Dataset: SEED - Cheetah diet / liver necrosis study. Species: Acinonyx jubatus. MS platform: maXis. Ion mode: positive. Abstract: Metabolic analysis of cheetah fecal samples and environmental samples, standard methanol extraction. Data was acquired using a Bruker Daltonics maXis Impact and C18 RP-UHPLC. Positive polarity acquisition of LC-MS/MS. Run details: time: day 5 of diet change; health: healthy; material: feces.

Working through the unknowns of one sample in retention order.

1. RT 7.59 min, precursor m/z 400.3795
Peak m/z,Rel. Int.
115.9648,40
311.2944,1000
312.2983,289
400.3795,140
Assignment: Ion formula probably C24H50NO3+.
Candidates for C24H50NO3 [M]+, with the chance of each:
- 2-hydroxyethyl-dimethyl-(2-octadecanoyloxyethyl)azanium, CCCCCCCCCCCCCCCCCC(=O)OCC[N+](C)(C)CCO: 0.42
- something else: 0.58
Peak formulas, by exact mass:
- 311.2944 C20H39O2+ (loss of C4H11NO)
- 400.3795 C24H50NO3+ (precursor)

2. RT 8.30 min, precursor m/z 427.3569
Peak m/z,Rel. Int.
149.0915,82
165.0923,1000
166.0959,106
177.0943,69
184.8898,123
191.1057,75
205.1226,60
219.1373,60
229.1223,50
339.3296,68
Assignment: The ion is C29H47O2+. A better scan would help confirm this.

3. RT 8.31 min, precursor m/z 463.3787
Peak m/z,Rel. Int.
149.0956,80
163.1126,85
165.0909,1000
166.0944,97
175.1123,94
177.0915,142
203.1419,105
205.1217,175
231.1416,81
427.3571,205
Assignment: Tentatively Cc1c(C)c2c(c(C)c1O)CCC(C)(CCCC(C)CCCC(C)(O)CCCC(C)(C)O)O2 or a related isomer (C29H50O4, [M+H]+). Class: Prenol lipids.
Candidates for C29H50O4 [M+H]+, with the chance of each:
- Cc1c(C)c2c(c(C)c1O)CCC(C)(CCCC(C)CCCC(C)(O)CCCC(C)(C)O)O2: 0.37
- CC1=C(C)C(=O)C(CCC(C)(O)CCCC(C)CCCC(C)CCCC(C)(C)O)=C(C)C1=O: 0.10
- Cc1c(C)c2c(c(C)c1O)CCC(C)(CCCC(C)CC(O)CC(C)CCCC(C)(C)O)O2: 0.09
- Cc1c(C)c2c(c(C)c1O)CC(O)C(C)(CCCC(C)CCCC(C)CCCC(C)CO)O2 (in silico): 0.04
- something else: 0.40
Peak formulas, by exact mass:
- 149.0956 C10H13O+
- 163.1126 C11H15O+
- 165.0909 C10H13O2+
- 175.1123 C12H15O+
- 177.0915 C11H13O2+
- 205.1217 C13H17O2+
- 427.3571 C29H47O2+ (loss of 2 H2O)

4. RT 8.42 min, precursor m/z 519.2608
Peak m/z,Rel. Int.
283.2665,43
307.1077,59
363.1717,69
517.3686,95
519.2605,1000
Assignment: Ion formula probably C32H36N2NaO3+. Another ion of the same compound would help confirm this.

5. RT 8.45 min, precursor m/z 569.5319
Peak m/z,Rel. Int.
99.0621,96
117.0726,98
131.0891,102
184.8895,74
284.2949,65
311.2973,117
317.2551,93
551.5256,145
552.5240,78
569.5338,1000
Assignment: Likely inorganic or metal-containing ion. A better scan would help confirm this.

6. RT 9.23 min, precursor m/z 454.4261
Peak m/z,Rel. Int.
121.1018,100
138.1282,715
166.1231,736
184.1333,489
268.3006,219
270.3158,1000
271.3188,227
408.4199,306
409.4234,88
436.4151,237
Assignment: Tentatively 10-(octadecylamino)-10-oxodecanoic acid, CCCCCCCCCCCCCCCCCCNC(=O)CCCCCCCCC(=O)O or a related isomer (C28H55NO3, [M+H]+).
Candidates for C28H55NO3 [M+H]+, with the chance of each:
- 10-(octadecylamino)-10-oxodecanoic acid, CCCCCCCCCCCCCCCCCCNC(=O)CCCCCCCCC(=O)O: 0.69
- something else: 0.31
Peak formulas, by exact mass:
- 121.1018 C9H13+
- 138.1282 C9H16N+
- 166.1231 C10H16NO+
- 184.1333 C10H18NO2+
- 268.3006 C18H38N+
- 270.3158 C18H40N+
- 408.4199 C27H54NO+ (loss of CH2O2)
- 436.4151 C28H54NO2+ (loss of H2O)

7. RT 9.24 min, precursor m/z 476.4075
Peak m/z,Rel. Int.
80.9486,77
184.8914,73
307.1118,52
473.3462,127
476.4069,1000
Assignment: The ion is C28H55NNaO3+. Another ion of the same compound would help confirm this.

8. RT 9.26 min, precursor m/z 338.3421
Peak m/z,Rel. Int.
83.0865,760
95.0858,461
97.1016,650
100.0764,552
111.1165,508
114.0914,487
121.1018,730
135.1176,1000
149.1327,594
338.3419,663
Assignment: Ion C22H44NO+, likely [M+H]+ of C22H43NO; structure open. Class: Fatty Acyls.
Peak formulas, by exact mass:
- 83.0865 C6H11+
- 95.0858 C7H11+
- 97.1016 C7H13+
- 100.0764 C5H10NO+
- 111.1165 C8H15+
- 114.0914 C6H12NO+
- 121.1018 C9H13+
- 135.1176 C10H15+
- 149.1327 C11H17+
- 338.3419 C22H44NO+ (precursor)

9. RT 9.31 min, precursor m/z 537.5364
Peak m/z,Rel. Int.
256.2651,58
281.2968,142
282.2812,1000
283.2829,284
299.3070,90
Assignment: Ion formula probably C34H69N2O2+. A better scan would help confirm this.

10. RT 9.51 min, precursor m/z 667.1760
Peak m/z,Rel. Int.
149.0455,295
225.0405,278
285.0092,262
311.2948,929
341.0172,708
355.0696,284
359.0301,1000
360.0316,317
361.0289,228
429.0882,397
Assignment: Unknown.

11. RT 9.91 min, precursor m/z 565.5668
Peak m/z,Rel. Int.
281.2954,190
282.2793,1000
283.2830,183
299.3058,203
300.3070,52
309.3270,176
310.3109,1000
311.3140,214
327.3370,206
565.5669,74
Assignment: [M+H]+ of C36H72N2O2; probably N-[2-(hexadecanoylamino)ethyl]octadecanamide, CCCCCCCCCCCCCCCCCC(=O)NCCNC(=O)CCCCCCCCCCCCCCC or a near isomer.
Candidates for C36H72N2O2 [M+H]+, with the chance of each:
- N-[2-(hexadecanoylamino)ethyl]octadecanamide, CCCCCCCCCCCCCCCCCC(=O)NCCNC(=O)CCCCCCCCCCCCCCC: 0.73
- something else: 0.27
Peak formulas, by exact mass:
- 281.2954 C18H37N2+
- 282.2793 C18H36NO+
- 299.3058 C18H39N2O+
- 309.3270 C20H41N2+
- 310.3109 C20H40NO+
- 327.3370 C20H43N2O+
- 565.5669 C36H73N2O2+ (precursor)

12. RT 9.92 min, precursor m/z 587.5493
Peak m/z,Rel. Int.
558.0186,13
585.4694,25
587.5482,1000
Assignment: The ion is C36H72N2NaO2+. Another ion of the same compound would help confirm this.

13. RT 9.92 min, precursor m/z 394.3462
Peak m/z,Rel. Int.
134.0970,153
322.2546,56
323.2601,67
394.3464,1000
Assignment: [M+H]+ of C28H43N, probably DODPA, CC(C)(C)CC(C)(C)c1ccc(Nc2ccc(C(C)(C)CC(C)(C)C)cc2)cc1.
Candidates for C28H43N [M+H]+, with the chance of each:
- DODPA, CC(C)(C)CC(C)(C)c1ccc(Nc2ccc(C(C)(C)CC(C)(C)C)cc2)cc1: 0.70
- CCCCCC(C)(C)c1ccc(Nc2ccc(C(C)(C)CCCCC)cc2)cc1: 0.12
- CCC(C)(C)C(C)(C)c1ccc(Nc2ccc(C(C)(C)C(C)(C)CC)cc2)cc1: 0.04
- something else: 0.14
Peak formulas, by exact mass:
- 134.0970 C9H12N+
- 323.2601 C23H33N+•
- 394.3464 C28H44N+ (precursor)

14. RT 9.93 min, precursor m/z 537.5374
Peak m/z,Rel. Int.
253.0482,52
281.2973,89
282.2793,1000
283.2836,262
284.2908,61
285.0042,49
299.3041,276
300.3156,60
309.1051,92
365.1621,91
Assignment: Tentatively N-[2-(hexadecanoylamino)ethyl]hexadecanamide, CCCCCCCCCCCCCCCC(=O)NCCNC(=O)CCCCCCCCCCCCCCC or a related isomer (C34H68N2O2, [M+H]+).
Candidates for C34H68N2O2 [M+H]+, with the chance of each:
- N-[2-(hexadecanoylamino)ethyl]hexadecanamide, CCCCCCCCCCCCCCCC(=O)NCCNC(=O)CCCCCCCCCCCCCCC: 0.63
- something else: 0.37
Peak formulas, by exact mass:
- 282.2793 C18H36NO+

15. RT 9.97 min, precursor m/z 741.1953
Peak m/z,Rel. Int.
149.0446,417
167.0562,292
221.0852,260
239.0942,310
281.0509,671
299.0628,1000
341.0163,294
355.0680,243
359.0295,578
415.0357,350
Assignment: Fragments with one fitting formula: 167.0562 C6H7N4O2+, 149.0446 C5H9O5+.

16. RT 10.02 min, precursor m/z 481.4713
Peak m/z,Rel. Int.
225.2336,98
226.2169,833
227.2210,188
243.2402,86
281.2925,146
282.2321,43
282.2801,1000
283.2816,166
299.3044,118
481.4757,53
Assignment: Formula candidates: C30H61N2O2+ (score 0.29, explains 45%).

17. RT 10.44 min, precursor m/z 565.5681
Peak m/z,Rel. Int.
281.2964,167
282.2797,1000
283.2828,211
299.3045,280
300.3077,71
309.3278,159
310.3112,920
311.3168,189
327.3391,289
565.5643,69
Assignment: [M+H]+ of C36H72N2O2; probably N-[2-(hexadecanoylamino)ethyl]octadecanamide, CCCCCCCCCCCCCCCCCC(=O)NCCNC(=O)CCCCCCCCCCCCCCC or a near isomer.
Candidates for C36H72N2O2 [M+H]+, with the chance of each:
- N-[2-(hexadecanoylamino)ethyl]octadecanamide, CCCCCCCCCCCCCCCCCC(=O)NCCNC(=O)CCCCCCCCCCCCCCC: 0.73
- something else: 0.27
Peak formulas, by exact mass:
- 281.2964 C18H37N2+
- 282.2797 C18H36NO+
- 309.3278 C20H41N2+
- 310.3112 C20H40NO+
- 565.5643 C36H73N2O2+ (precursor)

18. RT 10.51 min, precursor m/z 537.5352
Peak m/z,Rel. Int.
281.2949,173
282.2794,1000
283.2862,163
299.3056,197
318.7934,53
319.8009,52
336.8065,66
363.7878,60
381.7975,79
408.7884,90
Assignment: Tentatively N-[2-(hexadecanoylamino)ethyl]hexadecanamide, CCCCCCCCCCCCCCCC(=O)NCCNC(=O)CCCCCCCCCCCCCCC or a related isomer (C34H68N2O2, [M+H]+). Class: Fatty Acyls.
Candidates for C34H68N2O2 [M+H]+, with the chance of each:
- N-[2-(hexadecanoylamino)ethyl]hexadecanamide, CCCCCCCCCCCCCCCC(=O)NCCNC(=O)CCCCCCCCCCCCCCC: 0.65
- something else: 0.35
Peak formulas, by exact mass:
- 281.2949 C18H37N2+
- 282.2794 C18H36NO+
- 299.3056 C18H39N2O+

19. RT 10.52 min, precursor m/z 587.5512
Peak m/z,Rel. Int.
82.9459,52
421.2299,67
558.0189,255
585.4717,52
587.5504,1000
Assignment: Likely inorganic or metal-containing ion. A better scan would help confirm this.

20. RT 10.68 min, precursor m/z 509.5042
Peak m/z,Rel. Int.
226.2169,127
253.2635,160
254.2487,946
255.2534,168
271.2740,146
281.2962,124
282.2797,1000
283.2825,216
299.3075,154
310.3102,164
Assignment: Tentatively N-[2-(tetradecanoylamino)ethyl]hexadecanamide, CCCCCCCCCCCCCCCC(=O)NCCNC(=O)CCCCCCCCCCCCC or a related isomer (C32H64N2O2, [M+H]+).
Candidates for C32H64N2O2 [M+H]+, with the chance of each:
- N-[2-(tetradecanoylamino)ethyl]hexadecanamide, CCCCCCCCCCCCCCCC(=O)NCCNC(=O)CCCCCCCCCCCCC: 0.50
- something else: 0.50
Peak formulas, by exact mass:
- 226.2169 C14H28NO+
- 253.2635 C16H33N2+
- 254.2487 C16H32NO+
- 271.2740 C16H35N2O+
- 281.2962 C18H37N2+
- 282.2797 C18H36NO+
- 310.3102 C20H40NO+

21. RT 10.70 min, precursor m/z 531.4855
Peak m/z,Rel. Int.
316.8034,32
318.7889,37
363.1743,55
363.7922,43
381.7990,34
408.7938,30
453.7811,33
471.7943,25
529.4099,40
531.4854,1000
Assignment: The ion is C32H64N2NaO2+. Another ion of the same compound would help confirm this.

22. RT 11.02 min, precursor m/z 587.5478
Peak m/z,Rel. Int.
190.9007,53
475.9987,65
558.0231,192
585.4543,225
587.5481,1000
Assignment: Likely inorganic or metal-containing ion. A better scan would help confirm this.

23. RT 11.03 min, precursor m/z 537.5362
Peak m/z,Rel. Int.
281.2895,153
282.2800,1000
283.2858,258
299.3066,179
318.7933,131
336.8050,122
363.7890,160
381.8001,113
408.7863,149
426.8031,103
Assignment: Tentatively N-[2-(hexadecanoylamino)ethyl]hexadecanamide, CCCCCCCCCCCCCCCC(=O)NCCNC(=O)CCCCCCCCCCCCCCC or a related isomer (C34H68N2O2, [M+H]+).

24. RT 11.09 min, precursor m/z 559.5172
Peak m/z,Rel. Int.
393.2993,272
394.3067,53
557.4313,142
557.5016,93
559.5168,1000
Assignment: Likely inorganic or metal-containing ion. A better scan would help confirm this.

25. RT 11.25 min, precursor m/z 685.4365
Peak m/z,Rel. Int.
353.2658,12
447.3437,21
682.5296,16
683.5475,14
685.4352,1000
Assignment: The ion is C42H63NaO4P+. Another ion of the same compound would help confirm this.

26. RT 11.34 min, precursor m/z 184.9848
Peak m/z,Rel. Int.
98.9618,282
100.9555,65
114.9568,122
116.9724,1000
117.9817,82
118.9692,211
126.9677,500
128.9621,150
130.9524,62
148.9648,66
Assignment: Likely inorganic or metal-containing ion.

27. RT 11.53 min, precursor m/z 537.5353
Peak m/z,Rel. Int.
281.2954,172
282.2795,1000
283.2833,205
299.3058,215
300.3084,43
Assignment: Tentatively N-[2-(hexadecanoylamino)ethyl]hexadecanamide, CCCCCCCCCCCCCCCC(=O)NCCNC(=O)CCCCCCCCCCCCCCC or a related isomer (C34H68N2O2, [M+H]+).
Candidates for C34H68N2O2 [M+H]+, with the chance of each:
- N-[2-(hexadecanoylamino)ethyl]hexadecanamide, CCCCCCCCCCCCCCCC(=O)NCCNC(=O)CCCCCCCCCCCCCCC: 0.68
- something else: 0.32
Peak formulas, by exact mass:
- 281.2954 C18H37N2+
- 282.2795 C18H36NO+
- 299.3058 C18H39N2O+

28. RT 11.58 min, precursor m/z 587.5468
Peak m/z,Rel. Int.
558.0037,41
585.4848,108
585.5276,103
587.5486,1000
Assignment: Likely inorganic or metal-containing ion. A better scan would help confirm this.

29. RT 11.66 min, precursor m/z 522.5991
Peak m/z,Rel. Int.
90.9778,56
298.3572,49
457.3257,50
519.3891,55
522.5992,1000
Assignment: Ion formula probably C36H76N+. A better scan would help confirm this.

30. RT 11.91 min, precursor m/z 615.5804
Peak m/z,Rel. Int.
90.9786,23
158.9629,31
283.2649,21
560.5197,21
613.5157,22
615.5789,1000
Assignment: The ion is C38H76N2NaO2+. Another ion of the same compound would help confirm this.

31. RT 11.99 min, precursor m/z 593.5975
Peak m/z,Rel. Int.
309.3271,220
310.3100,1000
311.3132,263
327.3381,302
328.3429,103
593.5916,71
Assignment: Ion formula probably C38H77N2O2+. The call may need more than this one scan.
Candidates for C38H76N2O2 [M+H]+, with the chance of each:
- CCCCCCCCCCCCCCCCCC(=O)NCCNC(=O)CCCCCCCCCCCCCCCCC: 0.52
- N-(2-aminoethyl)-N-octadecanoyloctadecanamide, CCCCCCCCCCCCCCCCCC(=O)N(CCN)C(=O)CCCCCCCCCCCCCCCCC: 0.03
- something else: 0.45
Peak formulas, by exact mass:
- 309.3271 C20H41N2+
- 310.3100 C20H40NO+
- 327.3381 C20H43N2O+
- 593.5916 C38H77N2O2+ (precursor)

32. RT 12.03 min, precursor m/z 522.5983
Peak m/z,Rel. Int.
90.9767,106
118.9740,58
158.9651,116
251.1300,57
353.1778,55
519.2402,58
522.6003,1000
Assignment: Ion formula probably C36H76N+. A better scan would help confirm this.

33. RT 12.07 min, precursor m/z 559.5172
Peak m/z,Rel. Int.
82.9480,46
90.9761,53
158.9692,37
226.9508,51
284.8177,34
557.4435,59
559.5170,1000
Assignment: The ion is C34H68N2NaO2+. Another ion of the same compound would help confirm this.

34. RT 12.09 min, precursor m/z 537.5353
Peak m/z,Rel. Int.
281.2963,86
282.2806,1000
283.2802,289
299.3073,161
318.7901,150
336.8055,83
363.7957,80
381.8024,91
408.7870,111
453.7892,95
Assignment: The ion is C34H69N2O2+.
